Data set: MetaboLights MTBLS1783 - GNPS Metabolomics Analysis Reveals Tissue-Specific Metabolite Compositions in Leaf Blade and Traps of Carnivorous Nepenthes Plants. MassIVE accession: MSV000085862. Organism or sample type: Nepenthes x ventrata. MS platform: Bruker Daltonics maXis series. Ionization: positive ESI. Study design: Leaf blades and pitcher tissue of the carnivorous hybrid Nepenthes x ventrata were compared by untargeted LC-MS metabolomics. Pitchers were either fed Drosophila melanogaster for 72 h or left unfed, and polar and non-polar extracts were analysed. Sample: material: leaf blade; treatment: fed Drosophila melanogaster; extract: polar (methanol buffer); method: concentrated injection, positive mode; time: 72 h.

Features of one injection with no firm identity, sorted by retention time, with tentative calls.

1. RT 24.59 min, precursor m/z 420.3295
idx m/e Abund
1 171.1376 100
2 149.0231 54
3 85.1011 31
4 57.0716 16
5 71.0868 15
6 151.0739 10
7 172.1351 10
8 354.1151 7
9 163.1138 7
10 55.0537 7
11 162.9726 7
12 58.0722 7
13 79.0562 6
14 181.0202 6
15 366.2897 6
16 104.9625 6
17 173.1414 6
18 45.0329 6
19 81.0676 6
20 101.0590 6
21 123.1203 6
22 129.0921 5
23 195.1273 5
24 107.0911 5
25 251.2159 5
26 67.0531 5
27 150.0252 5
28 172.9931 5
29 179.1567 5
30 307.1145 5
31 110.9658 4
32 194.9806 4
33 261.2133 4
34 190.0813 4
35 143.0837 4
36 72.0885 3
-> Best ion formula, uncertain: C22H46NO6+.
Peak formulas, by exact mass: m/z 171.1376 C10H19O2+ | m/z 101.0590 C5H9O2+ | m/z 85.1011 C6H13+ | m/z 67.0531 C5H7+ | m/z 55.0537 C4H7+ | m/z 45.0329 C2H5O+
Chance of each structure for C22H42O6 [M+NH4]+: 0.14 Triethylene glycol bis(2-ethylhexanoate), CCCCC(CC)C(=O)OCCOCCOCCOC(=O)C(CC)CCCC | 0.12 Span 40, CCCCCCCCCCCCCCCC(=O)OCC(O)C1OCC(O)C1O | 0.74 something else

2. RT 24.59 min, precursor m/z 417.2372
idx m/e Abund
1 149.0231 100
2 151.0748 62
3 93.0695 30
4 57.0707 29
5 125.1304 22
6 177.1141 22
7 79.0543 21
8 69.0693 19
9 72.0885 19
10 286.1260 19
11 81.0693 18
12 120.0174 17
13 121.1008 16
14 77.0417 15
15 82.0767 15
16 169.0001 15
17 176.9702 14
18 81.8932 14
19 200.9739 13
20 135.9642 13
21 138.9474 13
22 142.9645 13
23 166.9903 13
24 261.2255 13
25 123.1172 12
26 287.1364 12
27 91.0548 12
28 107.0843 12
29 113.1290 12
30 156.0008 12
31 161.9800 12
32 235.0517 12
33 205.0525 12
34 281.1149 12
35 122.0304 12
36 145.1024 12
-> Ion C23H33N2O5+, likely [M+H]+ of C23H32N2O5; structure open. A better scan would help confirm this.
Peak formulas, by exact mass: m/z 151.0748 C9H11O2+ | m/z 149.0231 C8H5O3+ | m/z 123.1172 C9H15+ | m/z 121.1008 C9H13+ | m/z 107.0843 C8H11+ | m/z 93.0695 C7H9+ | m/z 91.0548 C7H7+ | m/z 81.0693 C6H9+ | m/z 79.0543 C6H7+ | m/z 69.0693 C5H9+ | m/z 57.0707 C4H9+

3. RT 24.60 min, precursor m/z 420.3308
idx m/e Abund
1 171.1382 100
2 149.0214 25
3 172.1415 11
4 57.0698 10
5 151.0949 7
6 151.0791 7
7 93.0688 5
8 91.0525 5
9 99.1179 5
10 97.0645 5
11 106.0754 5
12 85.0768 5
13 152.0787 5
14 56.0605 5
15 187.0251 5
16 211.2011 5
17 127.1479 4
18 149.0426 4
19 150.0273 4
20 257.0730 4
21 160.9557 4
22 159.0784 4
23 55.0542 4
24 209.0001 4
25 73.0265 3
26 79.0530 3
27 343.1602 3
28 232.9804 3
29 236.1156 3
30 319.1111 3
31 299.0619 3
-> [M+NH4]+ of C22H42O6; a weak lead is Span 40, CCCCCCCCCCCCCCCC(=O)OCC(O)C1OCC(O)C1O or something close to it.
Peak formulas, by exact mass: m/z 171.1382 C10H19O2+ | m/z 127.1479 C9H19+ | m/z 97.0645 C6H9O+ | m/z 93.0688 C7H9+ | m/z 57.0698 C4H9+
Chance of each structure for C22H42O6 [M+NH4]+: 0.58 Span 40, CCCCCCCCCCCCCCCC(=O)OCC(O)C1OCC(O)C1O | 0.13 Triethylene glycol bis(2-ethylhexanoate), CCCCC(CC)C(=O)OCCOCCOCCOC(=O)C(CC)CCCC | 0.29 something else

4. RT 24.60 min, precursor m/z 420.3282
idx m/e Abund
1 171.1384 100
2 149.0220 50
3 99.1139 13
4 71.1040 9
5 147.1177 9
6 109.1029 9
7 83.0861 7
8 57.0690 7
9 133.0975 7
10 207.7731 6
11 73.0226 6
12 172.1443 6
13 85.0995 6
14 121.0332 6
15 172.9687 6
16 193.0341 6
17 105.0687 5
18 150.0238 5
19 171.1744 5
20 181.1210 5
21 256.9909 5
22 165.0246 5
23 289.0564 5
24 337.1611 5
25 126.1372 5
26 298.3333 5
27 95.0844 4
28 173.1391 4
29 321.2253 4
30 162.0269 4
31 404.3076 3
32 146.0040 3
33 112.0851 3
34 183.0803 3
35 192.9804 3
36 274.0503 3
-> [M+NH4]+ of C22H42O6; a weak lead is Span 40, CCCCCCCCCCCCCCCC(=O)OCC(O)C1OCC(O)C1O or something close to it. A better scan would help confirm this.
Peak formulas, by exact mass: m/z 321.2253 C16H33O6+ | m/z 181.1210 C11H17O2+ | m/z 171.1744 C11H23O+ | m/z 171.1384 C10H19O2+ | m/z 105.0687 C8H9+ | m/z 95.0844 C7H11+ | m/z 83.0861 C6H11+ | m/z 57.0690 C4H9+
Chance of each structure for C22H42O6 [M+NH4]+: 0.54 Span 40, CCCCCCCCCCCCCCCC(=O)OCC(O)C1OCC(O)C1O | 0.11 Triethylene glycol bis(2-ethylhexanoate), CCCCC(CC)C(=O)OCCOCCOCCOC(=O)C(CC)CCCC | 0.35 something else

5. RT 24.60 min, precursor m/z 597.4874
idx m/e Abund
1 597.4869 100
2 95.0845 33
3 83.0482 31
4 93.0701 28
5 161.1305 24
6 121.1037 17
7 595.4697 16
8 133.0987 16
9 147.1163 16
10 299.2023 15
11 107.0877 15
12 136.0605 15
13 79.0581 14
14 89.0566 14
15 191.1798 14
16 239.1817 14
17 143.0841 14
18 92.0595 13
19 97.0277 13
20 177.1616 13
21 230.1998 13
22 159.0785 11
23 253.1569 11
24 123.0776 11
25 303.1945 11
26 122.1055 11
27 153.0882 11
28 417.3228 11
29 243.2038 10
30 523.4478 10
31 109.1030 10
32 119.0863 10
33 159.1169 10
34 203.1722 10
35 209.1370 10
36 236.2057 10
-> Composition C39H65O4+; not identified further. A better scan would help confirm this.

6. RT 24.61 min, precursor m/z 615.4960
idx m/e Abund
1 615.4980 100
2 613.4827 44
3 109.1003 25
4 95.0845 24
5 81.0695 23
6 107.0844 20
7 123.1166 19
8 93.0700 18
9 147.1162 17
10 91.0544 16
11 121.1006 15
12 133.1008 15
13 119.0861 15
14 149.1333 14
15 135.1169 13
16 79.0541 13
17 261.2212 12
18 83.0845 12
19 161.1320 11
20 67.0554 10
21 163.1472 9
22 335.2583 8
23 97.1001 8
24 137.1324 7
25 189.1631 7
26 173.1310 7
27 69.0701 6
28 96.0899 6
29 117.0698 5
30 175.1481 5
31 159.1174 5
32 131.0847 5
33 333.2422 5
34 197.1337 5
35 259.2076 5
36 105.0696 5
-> Composition C39H67O5+; not identified further. Class: Glycerolipids.
Peak formulas, by exact mass: m/z 615.4980 C39H67O5+ precursor | m/z 335.2583 C21H35O3+ | m/z 333.2422 C21H33O3+ | m/z 261.2212 C18H29O+ | m/z 189.1631 C14H21+ | m/z 175.1481 C13H19+ | m/z 163.1472 C12H19+ | m/z 161.1320 C12H17+ | m/z 159.1174 C12H15+ | m/z 147.1162 C11H15+ | m/z 137.1324 C10H17+ | m/z 135.1169 C10H15+ | m/z 133.1008 C10H13+ | m/z 131.0847 C10H11+ | m/z 123.1166 C9H15+ | m/z 121.1006 C9H13+ | m/z 119.0861 C9H11+ | m/z 117.0698 C9H9+ | m/z 109.1003 C8H13+ | m/z 107.0844 C8H11+ | m/z 105.0696 C8H9+ | m/z 97.1001 C7H13+ | m/z 95.0845 C7H11+ | m/z 93.0700 C7H9+ | m/z 91.0544 C7H7+ | m/z 83.0845 C6H11+ | m/z 81.0695 C6H9+ | m/z 79.0541 C6H7+ | m/z 69.0701 C5H9+

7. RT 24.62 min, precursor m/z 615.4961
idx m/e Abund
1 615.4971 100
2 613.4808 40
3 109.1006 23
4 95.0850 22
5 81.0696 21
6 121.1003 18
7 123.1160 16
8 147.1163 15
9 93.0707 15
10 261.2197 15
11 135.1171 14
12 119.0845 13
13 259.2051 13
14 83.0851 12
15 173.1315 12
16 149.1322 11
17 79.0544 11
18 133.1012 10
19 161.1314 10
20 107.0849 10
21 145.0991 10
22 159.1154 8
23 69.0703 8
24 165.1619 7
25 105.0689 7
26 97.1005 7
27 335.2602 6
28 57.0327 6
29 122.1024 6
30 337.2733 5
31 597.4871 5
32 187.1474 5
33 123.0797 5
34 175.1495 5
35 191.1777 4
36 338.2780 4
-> Composition C39H67O5+; not identified further. Class: Glycerolipids.
Peak formulas, by exact mass: m/z 615.4971 C39H67O5+ precursor | m/z 597.4871 C39H65O4+ | m/z 337.2733 C21H37O3+ | m/z 261.2197 C18H29O+ | m/z 259.2051 C18H27O+ | m/z 187.1474 C14H19+ | m/z 173.1315 C13H17+ | m/z 161.1314 C12H17+ | m/z 149.1322 C11H17+ | m/z 147.1163 C11H15+ | m/z 135.1171 C10H15+ | m/z 133.1012 C10H13+ | m/z 123.1160 C9H15+ | m/z 123.0797 C8H11O+ | m/z 121.1003 C9H13+ | m/z 119.0845 C9H11+ | m/z 109.1006 C8H13+ | m/z 107.0849 C8H11+ | m/z 105.0689 C8H9+ | m/z 97.1005 C7H13+ | m/z 95.0850 C7H11+ | m/z 83.0851 C6H11+ | m/z 81.0696 C6H9+ | m/z 79.0544 C6H7+ | m/z 69.0703 C5H9+ | m/z 57.0327 C3H5O+

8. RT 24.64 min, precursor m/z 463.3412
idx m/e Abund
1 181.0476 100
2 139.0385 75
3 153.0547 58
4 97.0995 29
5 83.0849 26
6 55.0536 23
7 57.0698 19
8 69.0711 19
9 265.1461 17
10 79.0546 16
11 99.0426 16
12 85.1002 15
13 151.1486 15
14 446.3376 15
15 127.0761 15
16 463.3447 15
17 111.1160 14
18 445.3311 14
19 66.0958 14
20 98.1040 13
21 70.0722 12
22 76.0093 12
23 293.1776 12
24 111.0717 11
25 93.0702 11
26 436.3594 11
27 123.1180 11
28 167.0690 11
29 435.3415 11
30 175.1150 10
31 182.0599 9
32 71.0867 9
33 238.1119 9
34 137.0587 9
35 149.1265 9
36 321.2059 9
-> Composition C28H47O5+; not identified further.
Peak formulas, by exact mass: m/z 463.3447 C28H47O5+ precursor | m/z 446.3376 C28H46O4+• | m/z 445.3311 C28H45O4+ | m/z 321.2059 C19H29O4+ | m/z 167.0690 C9H11O3+ | m/z 153.0547 C8H9O3+ | m/z 151.1486 C11H19+ | m/z 139.0385 C7H7O3+ | m/z 137.0587 C8H9O2+ | m/z 111.1160 C8H15+ | m/z 93.0702 C7H9+ | m/z 85.1002 C6H13+ | m/z 83.0849 C6H11+ | m/z 79.0546 C6H7+ | m/z 57.0698 C4H9+ | m/z 55.0536 C4H7+

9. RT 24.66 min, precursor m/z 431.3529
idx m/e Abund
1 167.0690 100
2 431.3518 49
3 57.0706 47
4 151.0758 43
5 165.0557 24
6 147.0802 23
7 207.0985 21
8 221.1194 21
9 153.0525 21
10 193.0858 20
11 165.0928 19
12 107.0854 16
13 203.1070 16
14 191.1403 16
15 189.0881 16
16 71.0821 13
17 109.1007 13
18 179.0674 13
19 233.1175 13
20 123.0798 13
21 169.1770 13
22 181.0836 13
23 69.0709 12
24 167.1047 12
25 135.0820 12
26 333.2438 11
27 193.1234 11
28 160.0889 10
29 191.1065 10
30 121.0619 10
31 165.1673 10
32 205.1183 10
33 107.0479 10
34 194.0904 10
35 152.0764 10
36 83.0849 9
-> Fragments with one fitting formula: 109.1007 C8H13+, 107.0854 C8H11+, 83.0849 C6H11+. Formula: undetermined. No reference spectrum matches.

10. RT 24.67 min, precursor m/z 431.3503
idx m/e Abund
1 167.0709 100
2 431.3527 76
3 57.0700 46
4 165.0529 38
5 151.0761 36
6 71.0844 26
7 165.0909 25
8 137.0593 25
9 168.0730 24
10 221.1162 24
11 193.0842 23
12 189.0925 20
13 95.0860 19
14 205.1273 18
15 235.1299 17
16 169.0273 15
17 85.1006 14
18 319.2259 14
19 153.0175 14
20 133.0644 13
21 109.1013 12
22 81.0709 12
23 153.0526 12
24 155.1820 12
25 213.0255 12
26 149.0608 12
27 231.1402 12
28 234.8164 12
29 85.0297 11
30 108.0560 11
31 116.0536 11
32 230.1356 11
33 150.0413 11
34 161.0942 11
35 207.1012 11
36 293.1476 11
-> Best ion formula, uncertain: C28H47O3+.

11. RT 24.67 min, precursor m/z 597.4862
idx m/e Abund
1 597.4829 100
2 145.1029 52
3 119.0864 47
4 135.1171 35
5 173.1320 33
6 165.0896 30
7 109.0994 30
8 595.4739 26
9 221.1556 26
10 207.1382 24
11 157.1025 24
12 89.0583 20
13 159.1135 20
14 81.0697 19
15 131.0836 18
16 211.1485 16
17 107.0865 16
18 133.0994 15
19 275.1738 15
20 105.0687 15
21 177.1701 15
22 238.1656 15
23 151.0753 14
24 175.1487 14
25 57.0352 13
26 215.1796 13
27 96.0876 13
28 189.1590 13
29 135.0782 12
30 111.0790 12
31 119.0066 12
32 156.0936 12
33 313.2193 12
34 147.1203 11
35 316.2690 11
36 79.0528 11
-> Best ion formula, uncertain: C39H65O4+.

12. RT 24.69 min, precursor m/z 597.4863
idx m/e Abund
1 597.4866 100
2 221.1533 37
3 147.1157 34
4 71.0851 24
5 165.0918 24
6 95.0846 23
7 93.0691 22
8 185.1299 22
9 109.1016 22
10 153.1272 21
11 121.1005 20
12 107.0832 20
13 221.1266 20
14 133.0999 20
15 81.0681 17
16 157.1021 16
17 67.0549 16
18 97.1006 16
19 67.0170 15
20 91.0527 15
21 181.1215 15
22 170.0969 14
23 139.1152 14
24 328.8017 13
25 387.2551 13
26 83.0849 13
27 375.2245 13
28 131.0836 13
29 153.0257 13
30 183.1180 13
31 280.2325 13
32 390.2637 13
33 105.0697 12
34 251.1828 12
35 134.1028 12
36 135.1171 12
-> Best ion formula, uncertain: C39H65O4+.

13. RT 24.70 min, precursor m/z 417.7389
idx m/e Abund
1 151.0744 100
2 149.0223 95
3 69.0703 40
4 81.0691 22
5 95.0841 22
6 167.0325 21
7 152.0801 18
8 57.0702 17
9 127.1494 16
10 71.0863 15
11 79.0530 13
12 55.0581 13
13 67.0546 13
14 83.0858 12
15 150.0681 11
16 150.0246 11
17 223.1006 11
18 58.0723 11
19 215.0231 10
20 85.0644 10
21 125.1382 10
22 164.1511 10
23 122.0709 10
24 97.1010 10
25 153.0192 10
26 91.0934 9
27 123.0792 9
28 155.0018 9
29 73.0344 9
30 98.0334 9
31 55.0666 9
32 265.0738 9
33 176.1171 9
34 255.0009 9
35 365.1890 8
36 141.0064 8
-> Fragments with one fitting formula: 122.0709 C6H8N3+, 97.1010 C7H13+, 85.0644 C5H9O+, 83.0858 C6H11+, 81.0691 C6H9+, 69.0703 C5H9+, 67.0546 C5H7+, 57.0702 C4H9+. Formula: undetermined. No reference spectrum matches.

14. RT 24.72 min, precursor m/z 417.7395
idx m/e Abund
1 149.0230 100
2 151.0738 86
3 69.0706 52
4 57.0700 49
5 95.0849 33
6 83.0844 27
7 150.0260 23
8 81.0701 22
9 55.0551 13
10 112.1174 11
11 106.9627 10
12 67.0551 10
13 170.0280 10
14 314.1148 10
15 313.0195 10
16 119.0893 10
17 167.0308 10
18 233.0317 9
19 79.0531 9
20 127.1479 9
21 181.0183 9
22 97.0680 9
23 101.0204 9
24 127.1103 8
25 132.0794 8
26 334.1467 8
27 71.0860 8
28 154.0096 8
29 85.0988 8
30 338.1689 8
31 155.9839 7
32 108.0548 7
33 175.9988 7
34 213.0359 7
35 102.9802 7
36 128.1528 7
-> Fragments with one fitting formula: 127.1479 C9H19+, 108.0548 C5H6N3+, 95.0849 C7H11+, 81.0701 C6H9+, 71.0860 C5H11+, 57.0700 C4H9+. Formula: undetermined. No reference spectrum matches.

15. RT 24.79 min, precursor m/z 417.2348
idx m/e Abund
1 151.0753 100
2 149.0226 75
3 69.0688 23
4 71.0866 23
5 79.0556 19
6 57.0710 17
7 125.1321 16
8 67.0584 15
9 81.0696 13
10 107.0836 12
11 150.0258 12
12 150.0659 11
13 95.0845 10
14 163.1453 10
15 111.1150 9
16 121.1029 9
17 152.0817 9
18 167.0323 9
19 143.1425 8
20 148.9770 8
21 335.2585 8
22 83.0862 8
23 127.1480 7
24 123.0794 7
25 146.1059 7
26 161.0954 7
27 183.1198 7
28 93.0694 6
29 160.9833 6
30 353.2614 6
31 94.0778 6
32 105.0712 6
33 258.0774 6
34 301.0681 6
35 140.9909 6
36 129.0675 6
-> Fragments with one fitting formula: 151.0753 C9H11O2+, 143.1425 C9H19O+, 127.1480 C9H19+, 125.1321 C9H17+, 93.0694 C7H9+, 81.0696 C6H9+. Formula: undetermined. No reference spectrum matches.

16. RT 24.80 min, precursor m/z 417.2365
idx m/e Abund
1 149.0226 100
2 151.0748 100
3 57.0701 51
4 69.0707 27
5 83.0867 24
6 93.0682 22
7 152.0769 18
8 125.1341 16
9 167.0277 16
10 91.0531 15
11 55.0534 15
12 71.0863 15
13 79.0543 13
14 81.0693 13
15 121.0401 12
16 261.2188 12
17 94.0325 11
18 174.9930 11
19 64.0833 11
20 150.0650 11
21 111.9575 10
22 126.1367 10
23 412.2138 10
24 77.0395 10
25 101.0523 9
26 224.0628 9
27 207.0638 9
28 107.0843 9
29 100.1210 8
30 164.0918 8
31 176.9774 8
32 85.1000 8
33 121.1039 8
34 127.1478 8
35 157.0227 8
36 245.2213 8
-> Best ion formula, uncertain: C23H33N2O5+. A better scan would help confirm this.
Peak formulas, by exact mass: m/z 207.0638 C11H11O4+ | m/z 164.0918 C6H14NO4+ | m/z 151.0748 C9H11O2+ | m/z 149.0226 C8H5O3+ | m/z 127.1478 C9H19+ | m/z 121.0401 C6H5N2O+ | m/z 107.0843 C8H11+ | m/z 91.0531 C7H7+ | m/z 85.1000 C6H13+ | m/z 81.0693 C6H9+ | m/z 79.0543 C6H7+ | m/z 71.0863 C5H11+ | m/z 69.0707 C5H9+ | m/z 57.0701 C4H9+ | m/z 55.0534 C4H7+
